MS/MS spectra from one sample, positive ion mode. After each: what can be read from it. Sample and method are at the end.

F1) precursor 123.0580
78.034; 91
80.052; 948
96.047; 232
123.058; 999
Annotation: Best ion formula, uncertain: C4H12O2P+. Possibly formed in the source. Much of the strong signal is not assigned to this ion. Retention time: 3.8 min.

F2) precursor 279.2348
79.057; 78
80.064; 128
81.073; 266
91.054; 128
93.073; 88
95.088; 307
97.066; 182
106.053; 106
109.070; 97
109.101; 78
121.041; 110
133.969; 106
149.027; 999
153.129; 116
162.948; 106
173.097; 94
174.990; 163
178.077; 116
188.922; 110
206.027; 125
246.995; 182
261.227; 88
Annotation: Ion formula C18H31O2+; adduct and structure open. A better scan would help confirm this. Much of the strong signal is not assigned to this ion. Retention time: 3.7 min.

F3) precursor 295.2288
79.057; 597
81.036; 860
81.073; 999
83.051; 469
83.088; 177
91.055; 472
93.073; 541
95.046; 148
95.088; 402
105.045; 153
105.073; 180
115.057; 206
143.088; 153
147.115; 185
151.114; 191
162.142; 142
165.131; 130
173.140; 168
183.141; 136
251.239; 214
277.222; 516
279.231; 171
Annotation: Ion formula C18H31O3+; adduct and structure open. A better scan would help confirm this. Much of the strong signal is not assigned to this ion. Retention time: 3.7 min.

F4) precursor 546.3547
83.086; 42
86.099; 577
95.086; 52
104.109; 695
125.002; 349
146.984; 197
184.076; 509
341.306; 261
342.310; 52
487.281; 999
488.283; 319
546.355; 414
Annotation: A weak lead: LPC 18:0, C26H54NO7P, [M+Na]+. Confidence 0.51. Retention time: 3.7 min.
Peak assignments: 83.086: C6H11+; 95.086: C7H11+; 146.984: C4H4O4P+; 184.076: C12H10NO+; 341.306: C21H41O3+; 487.281: C23H45NaO7P+ (C3H9N lost); 546.355: C26H54NNaO7P+ (precursor)

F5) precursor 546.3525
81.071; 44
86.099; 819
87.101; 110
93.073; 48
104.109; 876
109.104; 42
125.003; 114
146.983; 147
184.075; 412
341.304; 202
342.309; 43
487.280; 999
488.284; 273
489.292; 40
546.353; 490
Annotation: A weak lead: LPC 18:0, C26H54NO7P, [M+Na]+. Retention time: 3.7 min.

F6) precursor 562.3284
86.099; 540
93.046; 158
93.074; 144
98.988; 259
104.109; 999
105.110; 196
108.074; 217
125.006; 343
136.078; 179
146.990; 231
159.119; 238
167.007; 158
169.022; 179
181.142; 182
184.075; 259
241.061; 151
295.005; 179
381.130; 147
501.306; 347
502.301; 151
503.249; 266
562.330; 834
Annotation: Best ion formula, uncertain: C26H54KNO7P+. Retention time: 3.8 min.

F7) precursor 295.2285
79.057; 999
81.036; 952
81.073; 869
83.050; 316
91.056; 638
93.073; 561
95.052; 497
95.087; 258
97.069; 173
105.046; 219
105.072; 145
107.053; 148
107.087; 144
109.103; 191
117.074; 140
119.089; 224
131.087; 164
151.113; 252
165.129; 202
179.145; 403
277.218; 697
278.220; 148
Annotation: Ion formula C18H31O3+; adduct and structure open. A better scan would help confirm this. Much of the strong signal is not assigned to this ion. Retention time: 3.6 min.

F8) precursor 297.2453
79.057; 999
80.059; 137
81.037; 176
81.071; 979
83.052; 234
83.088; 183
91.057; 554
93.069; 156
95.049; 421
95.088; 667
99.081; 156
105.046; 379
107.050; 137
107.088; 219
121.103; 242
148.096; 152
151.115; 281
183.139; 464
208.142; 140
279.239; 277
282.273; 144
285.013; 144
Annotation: Ion formula C18H33O3+; adduct and structure open. A better scan would help confirm this. Much of the strong signal is not assigned to this ion. Retention time: 3.8 min.

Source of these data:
Sample origin: Mus musculus
Mass spectrometer: maXis
Material: heart tissue
Health: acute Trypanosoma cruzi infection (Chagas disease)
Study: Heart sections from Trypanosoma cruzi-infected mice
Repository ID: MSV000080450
